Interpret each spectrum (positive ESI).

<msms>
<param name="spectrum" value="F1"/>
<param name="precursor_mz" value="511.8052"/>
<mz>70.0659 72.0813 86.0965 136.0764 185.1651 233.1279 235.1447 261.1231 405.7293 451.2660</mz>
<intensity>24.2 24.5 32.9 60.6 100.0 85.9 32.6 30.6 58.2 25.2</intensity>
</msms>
Fragments with one fitting formula: 86.0965 C5H12N+, 72.0813 C4H10N+. Commonly read as 86.0965 (leucine or isoleucine immonium), though other structures fit. No formula scored well. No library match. tR 267 s.

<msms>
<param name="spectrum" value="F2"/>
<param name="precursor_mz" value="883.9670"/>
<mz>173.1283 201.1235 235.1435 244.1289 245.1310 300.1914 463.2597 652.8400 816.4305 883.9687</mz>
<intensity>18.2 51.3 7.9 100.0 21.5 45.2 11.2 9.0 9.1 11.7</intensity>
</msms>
Fragments with one fitting formula: 173.1283 C8H17N2O2+. No formula scored well. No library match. tR 272 s.

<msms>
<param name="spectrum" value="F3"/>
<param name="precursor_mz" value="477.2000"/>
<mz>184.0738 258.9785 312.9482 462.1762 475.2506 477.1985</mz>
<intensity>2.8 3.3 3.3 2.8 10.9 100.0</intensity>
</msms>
The ion is C25H30N2NaO6+. This ion alone may not settle the call. tR 293 s.

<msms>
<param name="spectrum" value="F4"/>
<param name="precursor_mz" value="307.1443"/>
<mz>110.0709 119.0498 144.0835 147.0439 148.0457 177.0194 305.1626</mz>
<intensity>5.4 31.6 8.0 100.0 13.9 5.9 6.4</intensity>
<annotation>"" "C8H7O+" "" "C9H7O2+" "" "" ""</annotation>
</msms>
Tentatively O=C(C=Cc1ccc(O)cc1)NCCc1c[nH]c2ccccc12 (C19H18N2O2, [M+H]+). tR 319 s.
Ranked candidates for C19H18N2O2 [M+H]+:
  0.56 O=C(C=Cc1ccc(O)cc1)NCCc1c[nH]c2ccccc12
  0.03 O=C(C=Cc1ccc(O)cc1)NCCc1cc2ccccc2[nH]1
  0.41 none of these

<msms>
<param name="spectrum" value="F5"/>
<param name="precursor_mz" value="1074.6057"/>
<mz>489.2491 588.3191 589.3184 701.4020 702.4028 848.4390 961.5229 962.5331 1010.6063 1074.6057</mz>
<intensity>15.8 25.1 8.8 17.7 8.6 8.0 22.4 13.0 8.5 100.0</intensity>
<annotation>"" "" "" "" "" "" "" "" "C55H80N9O9+ loss of CH4OS" "C56H84N9O10S+ (precursor)"</annotation>
</msms>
Ion C56H84N9O10S+, likely [M+H]+ of C56H83N9O10S; structure open. tR 398 s.
Ranked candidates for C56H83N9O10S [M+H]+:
  0.49 CCC(C)C1N=C(O)C(CC(C)C)N=C(O)C(CC[S+](C)[O-])N=C(O)C(C(C)CC)N=C(O)C(C(C)C)N=C(O)C(Cc2ccccc2)N=C(O)C(Cc2ccccc2)N=C(O)C2CCCN2C(=O)C2CCCN2C1=O
  0.18 Cyclolinopeptide C, CCC(C)C1NC(=O)C(CC[S+](C)[O-])NC(=O)C(C(C)CC)NC(=O)C(C(C)C)NC(=O)C(Cc2ccccc2)NC(=O)C(Cc2ccccc2)NC(=O)C2CCCN2C(=O)C2CCCN2C(=O)C(C(C)CC)NC1=O
  0.33 none of these

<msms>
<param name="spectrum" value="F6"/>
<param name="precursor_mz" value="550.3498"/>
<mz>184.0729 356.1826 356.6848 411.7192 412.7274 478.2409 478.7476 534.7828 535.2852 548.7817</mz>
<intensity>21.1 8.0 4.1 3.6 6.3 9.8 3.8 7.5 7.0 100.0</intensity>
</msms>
Best ion formula, uncertain: C27H53NO8P+. tR 451 s.

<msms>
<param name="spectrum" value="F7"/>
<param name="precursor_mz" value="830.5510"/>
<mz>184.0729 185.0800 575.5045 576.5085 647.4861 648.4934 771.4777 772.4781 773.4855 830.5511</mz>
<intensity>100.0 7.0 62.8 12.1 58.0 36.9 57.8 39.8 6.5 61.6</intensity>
<annotation>"" "C9H13O4+" "C37H67O4+" "" "" "C33H72NNaO7P+" "C39H73NaO11P+ loss of C3H9N" "" "" "C42H82NNaO11P+ (precursor)"</annotation>
</msms>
Best ion formula, uncertain: C42H82NNaO11P+. tR 486 s.

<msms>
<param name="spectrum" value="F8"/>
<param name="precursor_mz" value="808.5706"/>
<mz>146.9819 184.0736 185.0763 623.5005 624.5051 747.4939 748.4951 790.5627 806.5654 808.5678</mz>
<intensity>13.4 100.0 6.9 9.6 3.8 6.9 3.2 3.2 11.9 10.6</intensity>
<annotation>"" "C5H15NO4P+" "" "C34H72O7P+" "" "" "" "" "" ""</annotation>
</msms>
Best ion formula, uncertain: C42H83NO11P+. This spectrum alone may not be enough to confirm it. tR 488 s.
Ranked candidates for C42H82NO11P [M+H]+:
  0.15 CCCCCCCCCCCCCCCC(=O)OCC(COP(=O)([O-])OCC[N+](C)(C)C)OC(=O)CCCCCCCC1OOC(CCCCCCCC)O1
  0.85 none of these

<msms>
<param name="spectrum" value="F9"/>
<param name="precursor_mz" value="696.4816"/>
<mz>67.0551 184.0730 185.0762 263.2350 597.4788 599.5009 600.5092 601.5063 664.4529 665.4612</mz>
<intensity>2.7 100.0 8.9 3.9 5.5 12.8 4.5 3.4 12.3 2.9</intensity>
<annotation>"" "C5H15NO4P+" "" "" "" "" "" "" "C34H67NO9P+ loss of CH4O" ""</annotation>
</msms>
Best ion formula, uncertain: C35H71NO10P+. This ion alone may not settle the call. tR 509 s.

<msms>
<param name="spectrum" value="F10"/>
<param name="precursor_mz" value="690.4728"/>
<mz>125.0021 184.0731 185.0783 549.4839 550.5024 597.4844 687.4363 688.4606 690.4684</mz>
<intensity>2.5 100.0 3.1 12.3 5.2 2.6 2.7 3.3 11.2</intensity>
<annotation>"" "C5H15NO4P+" "" "" "" "" "" "" "C36H69NO9P+ (precursor)"</annotation>
</msms>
Likely the lipid PS O-30:2 (C36H68NO9P, [M+H]+). A better scan would help confirm this. tR 513 s.

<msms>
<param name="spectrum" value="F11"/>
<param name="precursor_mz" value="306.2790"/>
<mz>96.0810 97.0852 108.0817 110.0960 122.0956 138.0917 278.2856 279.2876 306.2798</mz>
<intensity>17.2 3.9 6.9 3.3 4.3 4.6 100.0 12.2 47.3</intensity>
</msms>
Ion C20H36NO+, likely [M+H]+ of C20H35NO; structure open. tR 537 s.

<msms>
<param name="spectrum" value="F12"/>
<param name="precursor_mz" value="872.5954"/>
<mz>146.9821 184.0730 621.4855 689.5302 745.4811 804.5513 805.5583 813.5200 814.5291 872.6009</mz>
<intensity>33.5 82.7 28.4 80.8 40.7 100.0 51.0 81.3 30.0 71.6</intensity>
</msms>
Neutral losses: C3H9N to 813.5200. No formula scored well. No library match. tR 554 s.

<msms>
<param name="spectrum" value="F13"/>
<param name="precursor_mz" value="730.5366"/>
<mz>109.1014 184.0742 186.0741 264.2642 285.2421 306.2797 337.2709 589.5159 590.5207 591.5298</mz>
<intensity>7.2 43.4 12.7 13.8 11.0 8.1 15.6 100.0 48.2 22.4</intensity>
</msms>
The ion is C40H77NO8P+. A better scan would help confirm this. tR 605 s.

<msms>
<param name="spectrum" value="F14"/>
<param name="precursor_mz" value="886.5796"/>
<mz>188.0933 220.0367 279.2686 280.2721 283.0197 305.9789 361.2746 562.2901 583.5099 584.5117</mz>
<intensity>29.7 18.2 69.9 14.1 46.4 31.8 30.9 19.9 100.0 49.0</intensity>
<annotation>"" "C7H11NO5P+" "C19H35O+" "" "" "" "C23H37O3+" "C27H47O10P+•" "C39H67O3+" ""</annotation>
</msms>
[M+H]+ of C47H84NO12P; a weak lead is CCCCCC=CCC=CCC=CCC=CCCCC(=O)OC(COC=CCCCCCCCCCCCCCC)COP(=O)(O)OCCNCC1(O)OCC(O)C(O)C1O or something close to it. tR 642 s.
Ranked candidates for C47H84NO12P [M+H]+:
  0.64 CCCCCC=CCC=CCC=CCC=CCCCC(=O)OC(COC=CCCCCCCCCCCCCCC)COP(=O)(O)OCCNCC1(O)OCC(O)C(O)C1O
  0.36 none of these

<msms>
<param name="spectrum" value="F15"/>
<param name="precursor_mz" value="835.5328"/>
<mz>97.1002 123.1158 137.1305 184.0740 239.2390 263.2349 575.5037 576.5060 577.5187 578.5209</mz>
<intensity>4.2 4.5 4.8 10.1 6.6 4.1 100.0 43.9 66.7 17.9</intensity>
<annotation>"" "" "" "C9H12O4+•" "" "" "C37H67O4+" "" "C37H69O4+" ""</annotation>
</msms>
Tentatively the lipid PI 34:2 (C43H79O13P, [M+H]+). tR 644 s.

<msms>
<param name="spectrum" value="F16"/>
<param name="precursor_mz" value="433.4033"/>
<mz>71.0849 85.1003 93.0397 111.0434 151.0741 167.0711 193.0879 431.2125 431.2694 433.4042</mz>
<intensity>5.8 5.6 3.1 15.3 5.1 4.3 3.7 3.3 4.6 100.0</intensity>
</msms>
Best ion formula, uncertain: C29H53O2+. A better scan would help confirm this. tR 665 s.

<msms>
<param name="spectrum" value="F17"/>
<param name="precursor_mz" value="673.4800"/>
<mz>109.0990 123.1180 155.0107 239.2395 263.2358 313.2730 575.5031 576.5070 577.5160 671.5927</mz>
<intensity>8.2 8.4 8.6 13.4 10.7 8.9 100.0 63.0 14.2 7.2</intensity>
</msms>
The ion is C37H70O8P+. This ion alone may not settle the call. tR 686 s.

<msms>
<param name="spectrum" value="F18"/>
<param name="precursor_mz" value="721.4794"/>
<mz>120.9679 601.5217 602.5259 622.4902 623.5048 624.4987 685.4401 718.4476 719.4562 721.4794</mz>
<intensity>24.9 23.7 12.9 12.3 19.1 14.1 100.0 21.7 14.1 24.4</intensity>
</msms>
Best ion formula, uncertain: C39H71NaO8P+. tR 720 s.

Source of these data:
Source given for the study: food metagenome
MS platform: maXis
Preparation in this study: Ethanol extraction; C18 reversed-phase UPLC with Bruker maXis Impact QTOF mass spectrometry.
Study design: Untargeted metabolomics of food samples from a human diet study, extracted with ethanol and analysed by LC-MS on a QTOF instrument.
Extract: ethanol
Method: C18 RP-UPLC, Bruker maXis Impact QTOF
Material: food
Title: ONR - Human Diet - QTOF
Repository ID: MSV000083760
